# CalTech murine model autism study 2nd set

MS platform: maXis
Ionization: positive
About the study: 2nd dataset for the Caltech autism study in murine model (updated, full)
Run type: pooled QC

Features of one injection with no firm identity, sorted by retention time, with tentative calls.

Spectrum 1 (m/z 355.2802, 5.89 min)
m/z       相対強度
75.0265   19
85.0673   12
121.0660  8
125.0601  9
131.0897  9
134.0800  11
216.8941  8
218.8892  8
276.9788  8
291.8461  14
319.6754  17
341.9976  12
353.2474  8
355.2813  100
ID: Not annotated.

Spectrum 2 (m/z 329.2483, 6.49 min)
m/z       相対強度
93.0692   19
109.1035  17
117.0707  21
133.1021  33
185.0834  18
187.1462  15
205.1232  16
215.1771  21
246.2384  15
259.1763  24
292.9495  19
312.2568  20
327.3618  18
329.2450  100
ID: Not annotated.

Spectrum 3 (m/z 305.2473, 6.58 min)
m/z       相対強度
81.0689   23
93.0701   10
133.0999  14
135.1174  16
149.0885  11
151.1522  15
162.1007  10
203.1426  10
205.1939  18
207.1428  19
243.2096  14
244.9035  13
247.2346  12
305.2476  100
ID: Composition C20H33O2+; not identified further.

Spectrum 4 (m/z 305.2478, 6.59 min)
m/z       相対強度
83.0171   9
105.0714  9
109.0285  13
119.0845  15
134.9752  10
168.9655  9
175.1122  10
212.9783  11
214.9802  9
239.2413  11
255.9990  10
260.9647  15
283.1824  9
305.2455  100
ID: Composition C20H33O2+; not identified further.

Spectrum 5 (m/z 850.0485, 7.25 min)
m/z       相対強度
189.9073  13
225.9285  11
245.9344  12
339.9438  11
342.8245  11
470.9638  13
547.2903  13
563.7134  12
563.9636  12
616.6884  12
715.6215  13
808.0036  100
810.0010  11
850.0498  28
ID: Mass differences fit C3H6 to 808.0036.

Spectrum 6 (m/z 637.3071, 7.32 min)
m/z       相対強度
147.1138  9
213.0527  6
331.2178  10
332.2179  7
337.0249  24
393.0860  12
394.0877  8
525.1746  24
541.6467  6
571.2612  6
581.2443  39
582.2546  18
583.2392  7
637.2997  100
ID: Mass differences fit C4H8 to 581.2443. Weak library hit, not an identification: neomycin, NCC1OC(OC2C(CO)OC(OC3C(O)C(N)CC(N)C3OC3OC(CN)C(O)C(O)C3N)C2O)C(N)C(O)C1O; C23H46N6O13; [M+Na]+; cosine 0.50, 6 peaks.

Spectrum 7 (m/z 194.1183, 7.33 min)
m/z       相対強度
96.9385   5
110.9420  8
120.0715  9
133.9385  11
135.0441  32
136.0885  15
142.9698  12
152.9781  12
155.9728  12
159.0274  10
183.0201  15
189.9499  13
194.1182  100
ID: Best ion formula, uncertain: C11H16NO2+.

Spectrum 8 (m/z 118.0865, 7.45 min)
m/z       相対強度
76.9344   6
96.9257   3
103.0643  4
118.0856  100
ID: Best ion formula, uncertain: C5H12NO2+. This scan alone may not settle the call.

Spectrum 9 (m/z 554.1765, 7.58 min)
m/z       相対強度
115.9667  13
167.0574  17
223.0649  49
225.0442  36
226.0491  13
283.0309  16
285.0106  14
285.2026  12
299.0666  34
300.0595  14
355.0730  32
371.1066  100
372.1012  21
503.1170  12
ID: Reads as siloxane background ion. Estimated probability 0.95.

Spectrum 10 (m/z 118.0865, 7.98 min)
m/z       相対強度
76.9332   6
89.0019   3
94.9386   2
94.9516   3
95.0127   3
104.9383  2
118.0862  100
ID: Composition C5H12NO2+; not identified further.

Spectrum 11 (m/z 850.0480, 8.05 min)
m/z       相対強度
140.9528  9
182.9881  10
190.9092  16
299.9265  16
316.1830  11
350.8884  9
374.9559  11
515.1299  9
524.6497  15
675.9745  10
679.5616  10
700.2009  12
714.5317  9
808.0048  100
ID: Mass differences fit C3H6 to 808.0048.

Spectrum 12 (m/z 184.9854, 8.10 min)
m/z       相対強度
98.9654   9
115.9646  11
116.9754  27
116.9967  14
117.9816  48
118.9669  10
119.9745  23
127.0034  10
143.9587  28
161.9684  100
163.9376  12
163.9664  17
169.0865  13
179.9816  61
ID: Reads as inorganic or metal-containing ion. Estimated probability 0.80.

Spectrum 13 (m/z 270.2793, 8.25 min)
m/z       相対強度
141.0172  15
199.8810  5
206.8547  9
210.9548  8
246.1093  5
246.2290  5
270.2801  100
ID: Best ion formula, uncertain: C17H36NO+. This scan alone may not settle the call.

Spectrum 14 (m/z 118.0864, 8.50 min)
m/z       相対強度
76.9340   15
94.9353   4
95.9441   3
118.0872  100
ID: Composition C5H12NO2+; not identified further.

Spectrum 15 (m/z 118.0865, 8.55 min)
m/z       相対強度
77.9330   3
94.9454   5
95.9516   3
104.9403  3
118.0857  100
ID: Composition C5H12NO2+; not identified further.

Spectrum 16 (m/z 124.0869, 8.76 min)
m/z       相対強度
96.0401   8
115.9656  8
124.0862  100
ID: Composition C6H10N3+; not identified further. This scan alone may not settle the call.

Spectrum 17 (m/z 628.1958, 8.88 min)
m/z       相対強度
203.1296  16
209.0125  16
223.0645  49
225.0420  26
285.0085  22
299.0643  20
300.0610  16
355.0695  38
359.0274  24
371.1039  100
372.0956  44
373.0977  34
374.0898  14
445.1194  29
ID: Reads as siloxane background ion. This scan alone may not settle the call. Estimated probability 0.93.

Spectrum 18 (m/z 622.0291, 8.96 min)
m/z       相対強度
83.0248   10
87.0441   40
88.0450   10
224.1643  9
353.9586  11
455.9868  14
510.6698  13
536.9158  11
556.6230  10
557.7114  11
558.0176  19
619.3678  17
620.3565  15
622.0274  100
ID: Unknown.

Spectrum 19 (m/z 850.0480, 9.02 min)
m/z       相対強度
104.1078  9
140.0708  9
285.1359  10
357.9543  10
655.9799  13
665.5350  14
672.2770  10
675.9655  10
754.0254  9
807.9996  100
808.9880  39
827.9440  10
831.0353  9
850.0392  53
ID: Mass differences fit C3H6 to 807.9996.

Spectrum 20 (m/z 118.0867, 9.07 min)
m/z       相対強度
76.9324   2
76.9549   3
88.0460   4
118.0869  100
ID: Composition C5H12NO2+; not identified further.

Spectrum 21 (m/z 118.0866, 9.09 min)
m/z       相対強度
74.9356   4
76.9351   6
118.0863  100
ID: Best ion formula, uncertain: C5H12NO2+.

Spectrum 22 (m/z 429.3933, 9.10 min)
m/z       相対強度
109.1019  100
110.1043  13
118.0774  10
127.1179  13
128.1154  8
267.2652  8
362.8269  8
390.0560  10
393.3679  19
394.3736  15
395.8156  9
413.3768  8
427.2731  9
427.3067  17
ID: Best ion formula, uncertain: C26H53O4+. Estimated probability 0.57.
Peak assignments: 109.1019 C8H13+

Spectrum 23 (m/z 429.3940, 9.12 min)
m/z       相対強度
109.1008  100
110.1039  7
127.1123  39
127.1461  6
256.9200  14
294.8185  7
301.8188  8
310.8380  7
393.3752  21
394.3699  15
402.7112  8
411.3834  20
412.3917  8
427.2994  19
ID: Composition C26H53O4+; not identified further. This scan alone may not settle the call. Estimated probability 0.94.
Peak assignments: 109.1008 C8H13+ | 127.1123 C8H15O+ | 393.3752 C26H49O2+ (2 H2O lost) | 411.3834 C26H51O3+ (H2O lost)

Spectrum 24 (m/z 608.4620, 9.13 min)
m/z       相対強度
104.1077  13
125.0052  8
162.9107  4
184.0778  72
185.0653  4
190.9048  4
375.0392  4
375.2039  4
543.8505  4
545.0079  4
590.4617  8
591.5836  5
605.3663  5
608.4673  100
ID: Composition C32H67NO7P+; not identified further. This scan alone may not settle the call.

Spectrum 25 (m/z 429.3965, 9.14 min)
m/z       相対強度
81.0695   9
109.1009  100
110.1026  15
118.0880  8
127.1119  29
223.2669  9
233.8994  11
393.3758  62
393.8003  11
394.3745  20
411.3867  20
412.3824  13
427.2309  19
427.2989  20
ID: Composition C26H53O4+; not identified further. This scan alone may not settle the call. Estimated probability 0.92.
Peak assignments: 81.0695 C6H9+ | 109.1009 C8H13+ | 127.1119 C8H15O+ | 393.3758 C26H49O2+ (2 H2O lost) | 411.3867 C26H51O3+ (H2O lost)

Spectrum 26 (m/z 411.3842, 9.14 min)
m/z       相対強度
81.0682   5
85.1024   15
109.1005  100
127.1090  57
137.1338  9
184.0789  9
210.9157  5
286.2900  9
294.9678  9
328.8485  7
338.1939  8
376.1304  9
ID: Best ion formula, uncertain: C26H51O3+. This scan alone may not settle the call. Estimated probability 0.84.
Peak assignments: 85.1024 C6H13+ | 109.1005 C8H13+ | 137.1338 C10H17+

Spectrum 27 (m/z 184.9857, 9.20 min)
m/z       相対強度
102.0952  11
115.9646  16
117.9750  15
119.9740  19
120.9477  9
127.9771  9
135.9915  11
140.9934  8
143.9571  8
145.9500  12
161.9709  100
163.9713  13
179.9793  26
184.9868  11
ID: Reads as inorganic or metal-containing ion. Estimated probability 0.80.

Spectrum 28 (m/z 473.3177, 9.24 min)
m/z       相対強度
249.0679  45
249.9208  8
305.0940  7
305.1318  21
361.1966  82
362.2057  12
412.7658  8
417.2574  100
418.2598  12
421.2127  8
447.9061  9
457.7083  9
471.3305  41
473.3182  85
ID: C29H46O3P+; most likely C29H45O3P as [M+H]+. No structure assigned. Class: Benzene and substituted derivatives. This scan alone may not settle the call. Estimated probability 0.88.
Peak assignments: 249.0679 C13H14O3P+ | 305.1318 C17H22O3P+ | 417.2574 C25H38O3P+ (C4H8 lost) | 473.3182 precursor
Candidates for C29H45O3P [M+H]+, with the chance of each: CC(C)(C)c1ccc(OP(C)(=O)Oc2ccc(C(C)(C)C)cc2C(C)(C)C)c(C(C)(C)C)c1 0.22 | bis(2,4-ditert-butylphenyl) methyl phosphite, COP(Oc1ccc(C(C)(C)C)cc1C(C)(C)C)Oc1ccc(C(C)(C)C)cc1C(C)(C)C 0.12 | Cc1cc(C(C)(C)C)c(OP(O)Oc2ccc(C(C)(C)C)cc2C(C)(C)C)c(C(C)(C)C)c1 0.10 | not listed 0.56

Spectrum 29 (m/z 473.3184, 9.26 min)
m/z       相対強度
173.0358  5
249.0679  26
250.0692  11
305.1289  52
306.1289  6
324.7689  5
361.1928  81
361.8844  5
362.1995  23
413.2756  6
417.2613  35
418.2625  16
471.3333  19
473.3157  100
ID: C29H46O3P+; most likely C29H45O3P as [M+H]+. No structure assigned. Class: Benzene and substituted derivatives. Estimated probability 0.90.
Peak assignments: 173.0358 C7H10O3P+ | 249.0679 C13H14O3P+ | 305.1289 C17H22O3P+ | 361.1928 C21H30O3P+ | 362.1995 C21H31O3P+• | 473.3157 precursor
Candidates for C29H45O3P [M+H]+, with the chance of each: CC(C)(C)c1ccc(OP(C)(=O)Oc2ccc(C(C)(C)C)cc2C(C)(C)C)c(C(C)(C)C)c1 0.25 | bis(2,4-ditert-butylphenyl) methyl phosphite, COP(Oc1ccc(C(C)(C)C)cc1C(C)(C)C)Oc1ccc(C(C)(C)C)cc1C(C)(C)C 0.14 | Cc1cc(C(C)(C)C)c(OP(O)Oc2ccc(C(C)(C)C)cc2C(C)(C)C)c(C(C)(C)C)c1 0.11 | not listed 0.50
